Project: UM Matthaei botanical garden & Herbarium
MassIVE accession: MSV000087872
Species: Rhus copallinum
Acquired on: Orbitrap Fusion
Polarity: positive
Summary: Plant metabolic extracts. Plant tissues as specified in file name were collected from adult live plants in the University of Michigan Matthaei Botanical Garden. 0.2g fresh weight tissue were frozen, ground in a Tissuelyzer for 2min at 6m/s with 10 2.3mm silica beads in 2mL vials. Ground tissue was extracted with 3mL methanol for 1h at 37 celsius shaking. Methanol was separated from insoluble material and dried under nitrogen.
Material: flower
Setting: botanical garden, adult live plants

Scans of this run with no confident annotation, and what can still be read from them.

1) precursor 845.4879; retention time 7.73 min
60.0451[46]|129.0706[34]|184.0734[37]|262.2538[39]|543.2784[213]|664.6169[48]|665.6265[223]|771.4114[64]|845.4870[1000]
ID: Small ions: 129.0706 C10H9+, 60.0451 C2H6NO+. No formula scored well. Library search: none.

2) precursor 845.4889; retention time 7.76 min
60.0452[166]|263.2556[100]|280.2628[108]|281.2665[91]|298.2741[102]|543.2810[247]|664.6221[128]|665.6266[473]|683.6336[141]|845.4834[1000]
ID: Small ions: 60.0452 C2H6NO+. No formula scored well. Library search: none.

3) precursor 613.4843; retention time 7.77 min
81.0704[191] "C6H9+"|95.0859[212] "C7H11+"|109.1017[137] "C8H13+"|135.1171[142] "C10H15+"|261.2211[148] "C18H29O+"|335.2587[244] "C21H35O3+"|337.2745[146] "C21H37O3+"|421.1876[177]|549.2713[878]|613.4825[1000] "precursor"
ID: The ion is C39H65O5+. Likely class: Glycerolipids. Estimated probability 0.97.

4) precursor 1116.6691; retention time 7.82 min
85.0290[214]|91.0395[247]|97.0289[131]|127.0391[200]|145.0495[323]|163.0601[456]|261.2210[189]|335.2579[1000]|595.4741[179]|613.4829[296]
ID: Small ions: 127.0391 C6H7O3+, 97.0289 C5H5O2+, 91.0395 C3H7O3+, 85.0290 C4H5O2+. No formula scored well. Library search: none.

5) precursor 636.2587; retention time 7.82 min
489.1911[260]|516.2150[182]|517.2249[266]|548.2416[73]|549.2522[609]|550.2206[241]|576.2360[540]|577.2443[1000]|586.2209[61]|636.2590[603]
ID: Neutral losses: C2H4O2 to 576.2360. Tentative formulas, best first: C38H38NO8+ (score 0.39, explains 98%). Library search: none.

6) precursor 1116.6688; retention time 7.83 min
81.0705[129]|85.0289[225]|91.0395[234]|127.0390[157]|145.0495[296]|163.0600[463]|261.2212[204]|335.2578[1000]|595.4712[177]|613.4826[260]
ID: Small ions: 91.0395 C3H7O3+, 85.0289 C4H5O2+, 81.0705 C6H9+. No formula scored well. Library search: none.

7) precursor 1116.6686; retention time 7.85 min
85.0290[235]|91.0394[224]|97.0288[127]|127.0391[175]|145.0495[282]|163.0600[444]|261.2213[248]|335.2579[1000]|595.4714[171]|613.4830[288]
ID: Small ions: 127.0391 C6H7O3+, 97.0288 C5H5O2+, 91.0394 C3H7O3+, 85.0290 C4H5O2+. No formula scored well. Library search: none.

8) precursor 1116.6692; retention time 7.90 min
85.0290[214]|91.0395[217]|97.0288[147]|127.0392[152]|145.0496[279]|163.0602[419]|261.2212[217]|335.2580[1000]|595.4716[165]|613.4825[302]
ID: Small ions: 127.0392 C6H7O3+, 97.0288 C5H5O2+, 91.0395 C3H7O3+, 85.0290 C4H5O2+. No formula scored well. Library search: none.

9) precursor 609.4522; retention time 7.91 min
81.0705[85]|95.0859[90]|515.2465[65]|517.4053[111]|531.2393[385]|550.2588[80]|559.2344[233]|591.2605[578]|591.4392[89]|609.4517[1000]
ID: Ion formula probably C39H61O5+. This scan alone may not settle the call.

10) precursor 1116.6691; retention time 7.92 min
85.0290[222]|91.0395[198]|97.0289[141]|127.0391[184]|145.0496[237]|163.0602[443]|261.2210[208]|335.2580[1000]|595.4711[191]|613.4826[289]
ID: Small ions: 127.0391 C6H7O3+, 97.0289 C5H5O2+, 91.0395 C3H7O3+, 85.0290 C4H5O2+. No formula scored well. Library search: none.

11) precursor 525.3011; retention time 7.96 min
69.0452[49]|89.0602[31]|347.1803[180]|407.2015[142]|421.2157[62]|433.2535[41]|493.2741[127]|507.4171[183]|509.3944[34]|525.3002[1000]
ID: Neutral losses: CH4O to 493.2741. Small ions: 89.0602 C4H9O2+, 69.0452 C3H5N2+. No formula scored well. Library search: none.

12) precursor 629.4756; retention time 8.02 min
177.0883[124] "C9H14NaO2+"|207.0987[33] "C10H16NaO3+"|223.1292[19]|253.1410[17] "C12H22NaO4+"|295.1873[16] "C15H28NaO4+"|313.2749[25] "C19H37O3+"|317.2088[239] "C18H30NaO3+"|363.1399[20]|373.2349[121] "C21H34NaO4+"|629.4755[1000] "precursor"
ID: Ion formula probably C37H66NaO6+.

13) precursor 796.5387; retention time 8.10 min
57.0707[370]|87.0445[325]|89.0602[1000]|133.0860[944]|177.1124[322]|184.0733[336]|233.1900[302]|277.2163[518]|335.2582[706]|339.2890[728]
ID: Small ions: 89.0602 C4H9O2+, 87.0445 C4H7O2+, 57.0707 C4H9+. No formula scored well. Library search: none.

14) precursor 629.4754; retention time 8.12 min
75.0444[6]|109.1013[5]|313.2739[16] "C19H37O3+"|317.2087[222] "C18H30NaO3+"|335.2573[5]|373.2351[103] "C21H34NaO4+"|629.4752[1000] "precursor"
ID: Ion formula probably C37H66NaO6+.

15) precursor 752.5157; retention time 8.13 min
57.0707[316] "C4H9+"|87.0447[249] "C4H7O2+"|89.0602[1000] "C4H9O2+"|121.0651[99] "C8H9O+"|131.0703[159] "C6H11O3+"|133.0860[848] "C6H13O3+"|165.0910[108] "C10H13O2+"|177.1117[213] "C8H17O4+"|233.1905[304] "C16H25O+"|277.2160[410] "C18H29O2+"
ID: Likely CC(C)(C)CC(C)(C)c1ccc(OCCOCCOCCOCCOCCOCCOCCOCCOCCOCCOCCOCCO)cc1 (C38H70O13, [M+NH4]+). Likely class: Benzene and substituted derivatives. Estimated probability 0.73.
Ranked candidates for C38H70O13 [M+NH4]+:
- CC(C)(C)CC(C)(C)c1ccc(OCCOCCOCCOCCOCCOCCOCCOCCOCCOCCOCCOCCO)cc1, p=73%
- CCCCCCCCc1ccc(OCCOCCOCCOCCOCCOCCOCCOCCOCCOCCOCCOCCO)cc1, p=4%
- other, p=23%

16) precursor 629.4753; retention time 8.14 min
75.0445[6]|95.0859[5]|109.1015[5]|313.2737[23] "C19H37O3+"|317.2087[231] "C18H30NaO3+"|335.2564[7]|373.2352[102] "C21H34NaO4+"|525.2657[10]|629.4755[1000] "precursor"
ID: Ion formula probably C37H66NaO6+.

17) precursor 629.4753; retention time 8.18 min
95.0860[6]|313.2738[20] "C19H37O3+"|317.2086[232] "C18H30NaO3+"|373.2349[105] "C21H34NaO4+"|567.3110[8]|587.2732[9]|629.4756[1000] "precursor"
ID: Ion formula probably C37H66NaO6+.

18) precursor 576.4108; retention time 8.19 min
57.0707[459] "C4H9+"|89.0602[1000] "C4H9O2+"|121.0650[178] "C8H9O+"|133.0860[981] "C6H13O3+"|165.0910[287] "C10H13O2+"|177.1122[408] "C8H17O4+"|233.1899[295] "C16H25O+"|277.2161[633] "C18H29O2+"|447.2588[209] "C22H39O9+"|559.3840[329] "C30H55O9+ (NH3 lost)"
ID: [M+NH4]+ of C30H54O9; best candidate, uncertain: Anapoe-X-114, CC(C)(C)CC(C)(C)c1ccc(OCCOCCOCCOCCOCCOCCOCCOCCO)cc1. Estimated probability 0.53.
Ranked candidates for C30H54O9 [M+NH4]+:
- Anapoe-X-114, CC(C)(C)CC(C)(C)c1ccc(OCCOCCOCCOCCOCCOCCOCCOCCO)cc1, p=53%
- CCCCCCCCc1ccc(OCCOCCOCCOCCOCCOCCOCCOCCO)cc1, p=11%
- other, p=36%

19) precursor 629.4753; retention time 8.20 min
95.0858[7]|313.2740[18] "C19H37O3+"|317.2086[245] "C18H30NaO3+"|373.2350[101] "C21H34NaO4+"|587.2778[9]|629.4756[1000] "precursor"
ID: Ion formula probably C37H66NaO6+.

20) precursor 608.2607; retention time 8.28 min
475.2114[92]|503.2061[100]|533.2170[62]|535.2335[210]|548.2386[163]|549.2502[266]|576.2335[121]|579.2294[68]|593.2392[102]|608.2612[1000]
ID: Neutral losses: CH4O to 576.2335, C2H4O2 to 548.2386. No formula scored well. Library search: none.

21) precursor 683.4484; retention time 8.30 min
60.0453[16]|335.2581[43] "C21H35O3+"|349.1982[542] "C18H30NaO5+"|405.2243[105] "C21H34NaO6+"|665.6275[18]|683.4485[1000] "precursor"
ID: Likely formula C39H64O8 ([M+Na]+, ion C39H64NaO8+). Estimated probability 0.74.
Ranked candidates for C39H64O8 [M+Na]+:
- CCC=CCC=CCC=CCCCCCCCC(=O)OCC(O)COC(=O)CC=CCC1C(O)CC(O)C1C=CC(O)CCCCC (in silico), p=8%
- CCC=CCC=CCC=CCCCCCCCC(=O)OC(CO)COC(=O)CC=CCC1C(O)CC(O)C1C=CC(O)CCCCC (in silico), p=7%
- CCC=CCC=CCC=CCCCCCCCC(=O)OCC(CO)OC(=O)CC=CCC1C(O)CC(O)C1C=CC(O)CCCCC (in silico), p=3%
- other, p=82%

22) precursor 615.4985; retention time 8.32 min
95.0858[45] "C7H11+"|109.1014[34] "C8H13+"|259.2050[34] "C18H27O+"|261.2213[49] "C18H29O+"|335.2578[64] "C21H35O3+"|337.2738[80] "C21H37O3+"|523.4501[46] "C36H59O2+ (C3H8O3 lost)"|539.2416[390]|597.4871[115] "C39H65O4+ (H2O lost)"|615.4990[1000] "precursor"
ID: The ion is C39H67O5+. Likely class: Glycerolipids. Estimated probability 0.99.

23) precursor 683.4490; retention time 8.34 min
60.0452[23]|221.1148[12]|280.2629[12]|335.2568[29]|349.1983[401] "C18H30NaO5+"|405.2244[132] "C21H34NaO6+"|555.3665[13]|569.3803[15]|665.6249[30]|683.4482[1000] "precursor"
ID: Likely formula C39H64O8 ([M+Na]+, ion C39H64NaO8+). Estimated probability 0.73.
Ranked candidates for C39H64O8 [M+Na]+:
- CCC=CCC=CCC=CCCCCCCCC(=O)OCC(O)COC(=O)CC=CCC1C(O)CC(O)C1C=CC(O)CCCCC (in silico), p=8%
- CCC=CCC=CCC=CCCCCCCCC(=O)OC(CO)COC(=O)CC=CCC1C(O)CC(O)C1C=CC(O)CCCCC (in silico), p=7%
- CCC=CCC=CCC=CCCCCCCCC(=O)OCC(CO)OC(=O)CC=CCC1C(O)CC(O)C1C=CC(O)CCCCC (in silico), p=3%
- other, p=82%

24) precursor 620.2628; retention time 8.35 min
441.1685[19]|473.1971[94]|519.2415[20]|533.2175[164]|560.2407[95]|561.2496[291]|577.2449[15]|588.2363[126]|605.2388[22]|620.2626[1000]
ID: Neutral losses: CH4O to 588.2363, C2H4O2 to 560.2407. No formula scored well. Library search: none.

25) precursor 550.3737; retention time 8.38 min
131.1067[54] "C7H15O2+"|135.0805[296] "C9H11O+"|173.0961[99] "C12H13O+"|175.1116[32]|191.1065[28]|209.1173[24]|235.1323[23]|253.1432[40]|265.1797[1000] "C16H25O3+"|309.2059[123] "C18H29O4+"
ID: [M+NH4]+ of C31H48O7; best candidate, uncertain: CCCCOCCOCC(O)COc1ccc(C(C)(C)c2ccc(OCC(O)COCCCC)cc2)cc1. Likely class: Benzene and substituted derivatives. Estimated probability 0.65.
Ranked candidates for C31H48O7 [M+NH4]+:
- CCCCOCCOCC(O)COc1ccc(C(C)(C)c2ccc(OCC(O)COCCCC)cc2)cc1, p=65%
- CC(C)COCCOCC(O)COc1ccc(C(C)(C)c2ccc(OCC(O)COCC(C)C)cc2)cc1 (in silico), p=3%
- other, p=32%

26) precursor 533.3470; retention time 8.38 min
75.0447[66] "C3H7O2+"|131.1068[113] "C7H15O2+"|135.0805[656] "C9H11O+"|173.0962[166] "C12H13O+"|175.1117[51] "C12H15O+"|191.1066[39]|209.1168[29]|253.1434[43] "C14H21O4+"|265.1797[1000] "C16H25O3+"|309.2060[128] "C18H29O4+"
ID: Likely CCCCOCCOCC(O)COc1ccc(C(C)(C)c2ccc(OCC(O)COCCCC)cc2)cc1 (C31H48O7, [M+H]+). Likely class: Benzene and substituted derivatives. Estimated probability 0.74.
Ranked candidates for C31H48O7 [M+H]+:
- CCCCOCCOCC(O)COc1ccc(C(C)(C)c2ccc(OCC(O)COCCCC)cc2)cc1, p=74%
- other, p=26%

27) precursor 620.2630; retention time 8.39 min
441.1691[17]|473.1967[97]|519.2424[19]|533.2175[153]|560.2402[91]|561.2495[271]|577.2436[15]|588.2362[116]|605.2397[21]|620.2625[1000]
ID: Neutral losses: CH4O to 588.2362, C2H4O2 to 560.2402. No formula scored well. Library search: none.

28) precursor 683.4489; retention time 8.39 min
60.0451[16]|262.2530[11]|280.2623[12]|335.2585[15] "C21H35O3+"|349.1984[258] "C18H30NaO5+"|405.2246[145] "C21H34NaO6+"|555.3648[13] "C32H52NaO6+"|569.3788[11] "C33H54NaO6+"|665.6282[26]|683.4471[1000] "precursor"
ID: Likely formula C39H64O8 ([M+Na]+, ion C39H64NaO8+). Estimated probability 0.74.
Ranked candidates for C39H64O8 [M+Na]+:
- CCC=CCC=CCC=CCCCCCCCC(=O)OCC(O)COC(=O)CC=CCC1C(O)CC(O)C1C=CC(O)CCCCC (in silico), p=8%
- CCC=CCC=CCC=CCCCCCCCC(=O)OC(CO)COC(=O)CC=CCC1C(O)CC(O)C1C=CC(O)CCCCC (in silico), p=7%
- CCC=CCC=CCC=CCCCCCCCC(=O)OCC(CO)OC(=O)CC=CCC1C(O)CC(O)C1C=CC(O)CCCCC (in silico), p=3%
- other, p=82%

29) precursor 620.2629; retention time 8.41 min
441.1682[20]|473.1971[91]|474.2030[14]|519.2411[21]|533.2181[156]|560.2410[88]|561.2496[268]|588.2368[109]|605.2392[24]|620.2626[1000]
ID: Neutral losses: CH4O to 588.2368, C2H4O2 to 560.2410. Tentative formulas, best first: C38H38NO7+ (score 0.23, explains 97%). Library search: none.

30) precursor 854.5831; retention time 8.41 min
71.0862[302] "C5H11+"|85.1017[203] "C6H13+"|87.0446[352] "C4H7O2+"|89.0602[1000] "C4H9O2+"|131.0703[151] "C6H11O3+"|133.0860[856] "C6H13O3+"|175.0967[113] "C8H15O4+"|177.1122[250] "C8H17O4+"|247.2060[265] "C17H27O+"|291.2318[395] "C19H31O2+"
ID: [M+NH4]+ of C43H80O15; a weak lead is CCCCCCCCCc1ccc(OCCOCCOCCOCCOCCOCCOCCOCCOCCOCCOCCOCCOCCOCCO)cc1 or something close to it. Likely class: Phenol ethers. Estimated probability 0.52.
Ranked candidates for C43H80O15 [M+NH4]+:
- CCCCCCCCCc1ccc(OCCOCCOCCOCCOCCOCCOCCOCCOCCOCCOCCOCCOCCOCCO)cc1, p=33%
- CCC(C)CCC(CC)c1ccc(OCCOCCOCCOCCOCCOCCOCCOCCOCCOCCOCCOCCOCCOCCO)cc1, p=6%
- CCCCCCC(C)(C)c1ccc(OCCOCCOCCOCCOCCOCCOCCOCCOCCOCCOCCOCCOCCOCCO)cc1, p=4%
- other, p=57%

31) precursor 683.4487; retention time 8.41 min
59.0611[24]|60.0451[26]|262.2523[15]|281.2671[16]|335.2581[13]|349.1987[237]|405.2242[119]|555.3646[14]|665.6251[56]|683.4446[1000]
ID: Small ions: 60.0451 C2H6NO+, 59.0611 C2H7N2+. No formula scored well. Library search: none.

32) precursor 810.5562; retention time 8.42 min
57.0707[102] "C4H9+"|71.0862[273] "C5H11+"|85.1017[188] "C6H13+"|87.0446[257] "C4H7O2+"|89.0602[1000] "C4H9O2+"|131.0703[129] "C6H11O3+"|133.0860[809] "C6H13O3+"|177.1122[245] "C8H17O4+"|247.2054[253] "C17H27O+"|291.2318[369] "C19H31O2+"
ID: [M+NH4]+ of C41H76O14; a weak lead is CCCCCCCCCc1ccc(OCCOCCOCCOCCOCCOCCOCCOCCOCCOCCOCCOCCOCCO)cc1 or something close to it. Estimated probability 0.52.
Ranked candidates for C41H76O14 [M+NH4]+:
- CCCCCCCCCc1ccc(OCCOCCOCCOCCOCCOCCOCCOCCOCCOCCOCCOCCOCCO)cc1, p=23%
- CCCCCCC(C)(C)c1ccc(OCCOCCOCCOCCOCCOCCOCCOCCOCCOCCOCCOCCOCCO)cc1, p=5%
- CCC(C)CCC(CC)c1ccc(OCCOCCOCCOCCOCCOCCOCCOCCOCCOCCOCCOCCOCCO)cc1, p=5%
- CCCCCC(C)(CC)c1ccc(OCCOCCOCCOCCOCCOCCOCCOCCOCCOCCOCCOCCOCCO)cc1, p=3%
- other, p=64%

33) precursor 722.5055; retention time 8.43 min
57.0707[115] "C4H9+"|71.0862[295] "C5H11+"|85.1017[207] "C6H13+"|87.0446[227] "C4H7O2+"|89.0602[1000] "C4H9O2+"|131.0704[123] "C6H11O3+"|133.0860[821] "C6H13O3+"|177.1123[242] "C8H17O4+"|247.2054[216] "C17H27O+"|291.2318[391] "C19H31O2+"
ID: [M+NH4]+ of C37H68O12; a weak lead is CCCCCCCCCc1ccc(OCCOCCOCCOCCOCCOCCOCCOCCOCCOCCOCCO)cc1 or something close to it. Likely class: Phenol ethers. Estimated probability 0.52.
Ranked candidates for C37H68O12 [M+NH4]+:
- CCCCCCCCCc1ccc(OCCOCCOCCOCCOCCOCCOCCOCCOCCOCCOCCO)cc1, p=37%
- CCCCCCC(C)(C)c1ccc(OCCOCCOCCOCCOCCOCCOCCOCCOCCOCCOCCO)cc1, p=11%
- CCC(C)CCC(CC)c1ccc(OCCOCCOCCOCCOCCOCCOCCOCCOCCOCCOCCO)cc1, p=6%
- other, p=46%

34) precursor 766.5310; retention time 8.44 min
57.0707[112] "C4H9+"|71.0862[291] "C5H11+"|85.1017[184] "C6H13+"|87.0446[261] "C4H7O2+"|89.0602[1000] "C4H9O2+"|131.0704[122] "C6H11O3+"|133.0860[819] "C6H13O3+"|177.1121[265] "C8H17O4+"|247.2056[247] "C17H27O+"|291.2318[405] "C19H31O2+"
ID: [M+NH4]+ of C39H72O13; a weak lead is CCCCCCCCCc1ccc(OCCOCCOCCOCCOCCOCCOCCOCCOCCOCCOCCOCCO)cc1 or something close to it. Estimated probability 0.52.
Ranked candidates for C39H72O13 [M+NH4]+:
- CCCCCCCCCc1ccc(OCCOCCOCCOCCOCCOCCOCCOCCOCCOCCOCCOCCO)cc1, p=33%
- CCCCCCC(C)(C)c1ccc(OCCOCCOCCOCCOCCOCCOCCOCCOCCOCCOCCOCCO)cc1, p=4%
- other, p=63%
